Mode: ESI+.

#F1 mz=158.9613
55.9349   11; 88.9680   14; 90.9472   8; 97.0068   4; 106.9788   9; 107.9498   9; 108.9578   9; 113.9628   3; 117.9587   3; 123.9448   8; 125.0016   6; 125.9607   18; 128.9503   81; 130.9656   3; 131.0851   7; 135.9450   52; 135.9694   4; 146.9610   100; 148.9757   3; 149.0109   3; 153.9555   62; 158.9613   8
Reads as inorganic or metal-containing ion. Elutes at 60 s.

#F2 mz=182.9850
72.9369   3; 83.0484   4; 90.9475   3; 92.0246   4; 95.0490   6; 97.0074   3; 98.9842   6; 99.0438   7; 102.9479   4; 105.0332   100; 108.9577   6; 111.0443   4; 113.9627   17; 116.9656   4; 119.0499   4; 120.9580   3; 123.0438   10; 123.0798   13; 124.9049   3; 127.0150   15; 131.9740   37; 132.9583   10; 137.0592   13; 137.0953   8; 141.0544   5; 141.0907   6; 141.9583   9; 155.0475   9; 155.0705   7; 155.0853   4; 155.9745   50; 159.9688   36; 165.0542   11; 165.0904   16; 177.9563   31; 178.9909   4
Reads as inorganic or metal-containing ion. Elutes at 62 s.

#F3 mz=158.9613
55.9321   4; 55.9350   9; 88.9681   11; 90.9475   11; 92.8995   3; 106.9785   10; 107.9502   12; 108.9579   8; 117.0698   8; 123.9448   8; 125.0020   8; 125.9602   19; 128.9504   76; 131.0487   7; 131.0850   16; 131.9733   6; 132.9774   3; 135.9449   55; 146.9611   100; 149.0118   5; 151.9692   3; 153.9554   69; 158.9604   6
Reads as inorganic or metal-containing ion. Elutes at 49 s.

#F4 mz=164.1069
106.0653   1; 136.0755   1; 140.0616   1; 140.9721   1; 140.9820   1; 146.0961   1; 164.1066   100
Ion C10H14NO+, likely [M+H]+ of C10H13NO; structure open. Elutes at 59 s.

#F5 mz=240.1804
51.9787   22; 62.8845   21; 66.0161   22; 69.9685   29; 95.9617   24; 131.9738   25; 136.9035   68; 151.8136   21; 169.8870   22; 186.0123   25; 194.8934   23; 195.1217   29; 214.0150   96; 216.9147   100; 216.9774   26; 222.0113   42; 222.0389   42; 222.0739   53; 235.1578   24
Ion formula probably C10H26NO5+. This scan alone may not settle the call. Elutes at 67 s.

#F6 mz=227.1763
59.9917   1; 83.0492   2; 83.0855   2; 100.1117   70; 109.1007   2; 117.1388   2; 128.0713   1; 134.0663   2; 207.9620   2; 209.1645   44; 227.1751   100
Neutral losses: H2O to 209.1645. Fragments with one fitting formula: 100.1117 C6H14N+. Elutes at 46 s.

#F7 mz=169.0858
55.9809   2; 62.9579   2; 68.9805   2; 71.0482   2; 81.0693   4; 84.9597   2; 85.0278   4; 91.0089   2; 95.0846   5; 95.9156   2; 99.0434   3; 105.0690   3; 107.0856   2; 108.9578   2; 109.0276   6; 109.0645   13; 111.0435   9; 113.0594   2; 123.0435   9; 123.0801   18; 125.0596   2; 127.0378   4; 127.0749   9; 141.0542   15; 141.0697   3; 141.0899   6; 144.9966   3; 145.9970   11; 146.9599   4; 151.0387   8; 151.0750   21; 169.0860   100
Ion C9H13O3+, likely [M+H]+ of C9H12O3; structure open. Elutes at 62 s.
Fragment ions: 71.0482 C4H7O+ (loss of C5H6O2); 81.0693 C6H9+ (loss of C3H4O3); 85.0278 C4H5O2+ (loss of C5H8O); 95.0846 C7H11+ (loss of C2H2O3); 99.0434 C5H7O2+ (loss of C4H6O); 105.0690 C8H9+ (loss of CH2O2 + H2O); 107.0856 C8H11+ (loss of CH2O3); 109.0276 C6H5O2+ (loss of C3H8O); 109.0645 C7H9O+ (loss of C2H4O2); 111.0435 C6H7O2+ (loss of C3H6O); 113.0594 C6H9O2+ (loss of C3H4O); 123.0435 C7H7O2+ (loss of C2H6O); 123.0801 C8H11O+ (loss of CH2O2); 125.0596 C7H9O2+ (loss of C2H4O); 127.0378 C6H7O3+ (loss of C3H6); 127.0749 C7H11O2+ (loss of C2H2O); 141.0542 C7H9O3+ (loss of C2H4); 141.0899 C8H13O2+ (loss of CO); 151.0750 C9H11O2+ (loss of H2O); 169.0860 C9H13O3+ precursor
Structure candidates for C9H12O3 [M+H]+, most likely first: 0.12 3-methyl-2-(3-oxobutyl)-2H-furan-5-one, CC(=O)CCC1OC(=O)C=C1C; 0.04 3,5-dimethyl-5-(2-oxopropyl)furan-2-one, CC(=O)CC1(C)C=C(C)C(=O)O1; 0.03 8-oxaspiro[4.5]decane-7,9-dione, O=C1CC2(CCCC2)CC(=O)O1; 0.81 other

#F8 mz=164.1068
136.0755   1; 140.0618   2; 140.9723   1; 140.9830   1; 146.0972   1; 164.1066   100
Ion C10H14NO+, likely [M+H]+ of C10H13NO; structure open. Elutes at 57 s.

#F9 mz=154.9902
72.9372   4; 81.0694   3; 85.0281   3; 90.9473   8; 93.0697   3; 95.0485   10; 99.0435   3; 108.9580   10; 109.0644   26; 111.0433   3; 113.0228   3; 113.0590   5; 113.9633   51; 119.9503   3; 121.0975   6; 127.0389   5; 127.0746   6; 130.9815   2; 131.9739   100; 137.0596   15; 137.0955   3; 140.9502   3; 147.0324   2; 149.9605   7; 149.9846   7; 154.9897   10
Reads as inorganic or metal-containing ion. Elutes at 71 s.

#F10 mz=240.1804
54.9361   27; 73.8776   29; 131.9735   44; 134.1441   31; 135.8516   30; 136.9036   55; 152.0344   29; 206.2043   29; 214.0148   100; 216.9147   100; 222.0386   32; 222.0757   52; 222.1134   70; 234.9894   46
Ion formula probably C10H26NO5+. This scan alone may not settle the call. Elutes at 65 s.

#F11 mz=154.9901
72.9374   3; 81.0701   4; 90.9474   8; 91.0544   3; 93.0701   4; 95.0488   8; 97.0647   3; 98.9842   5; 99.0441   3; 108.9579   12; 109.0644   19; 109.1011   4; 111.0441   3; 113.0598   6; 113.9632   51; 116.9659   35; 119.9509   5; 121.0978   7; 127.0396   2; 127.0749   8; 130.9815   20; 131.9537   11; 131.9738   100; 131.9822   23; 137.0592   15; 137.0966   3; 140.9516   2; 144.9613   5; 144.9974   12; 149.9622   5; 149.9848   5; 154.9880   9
Reads as inorganic or metal-containing ion. Elutes at 56 s.

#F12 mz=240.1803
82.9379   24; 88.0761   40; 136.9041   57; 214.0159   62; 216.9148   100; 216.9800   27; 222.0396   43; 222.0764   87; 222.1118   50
Ion formula C10H26NO5+; adduct and structure open. This scan alone may not settle the call. Elutes at 52 s.

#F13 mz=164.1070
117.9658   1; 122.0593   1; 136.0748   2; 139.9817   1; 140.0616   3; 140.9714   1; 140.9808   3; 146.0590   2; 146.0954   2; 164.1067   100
Ion C10H14NO+, likely [M+H]+ of C10H13NO; structure open. Elutes at 71 s.

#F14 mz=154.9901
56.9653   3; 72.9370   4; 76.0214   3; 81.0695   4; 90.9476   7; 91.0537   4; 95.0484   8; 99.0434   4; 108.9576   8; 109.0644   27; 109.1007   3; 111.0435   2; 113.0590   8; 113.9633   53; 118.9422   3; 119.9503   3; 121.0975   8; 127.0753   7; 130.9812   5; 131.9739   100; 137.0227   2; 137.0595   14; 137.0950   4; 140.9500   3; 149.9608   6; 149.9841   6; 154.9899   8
Reads as inorganic or metal-containing ion. Elutes at 68 s.

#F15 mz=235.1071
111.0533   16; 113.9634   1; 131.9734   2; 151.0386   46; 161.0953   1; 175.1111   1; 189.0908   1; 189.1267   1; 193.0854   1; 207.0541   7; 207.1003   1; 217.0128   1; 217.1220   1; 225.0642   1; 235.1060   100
Ion C12H15N2O3+, likely [M+H]+ of C12H14N2O3; structure open. This scan alone may not settle the call. Elutes at 60 s.
Fragment ions: 151.0386 C8H7O3+ (loss of C4H8N2); 235.1060 C12H15N2O3+ precursor

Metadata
Source given for the study: environmental samples
Mass spectrometer: LTQ Orbitrap Elite
Study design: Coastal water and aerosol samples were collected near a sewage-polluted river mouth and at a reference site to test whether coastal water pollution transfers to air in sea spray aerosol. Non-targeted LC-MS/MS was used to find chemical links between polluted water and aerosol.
This injection: material: sea spray aerosol on filter
Project: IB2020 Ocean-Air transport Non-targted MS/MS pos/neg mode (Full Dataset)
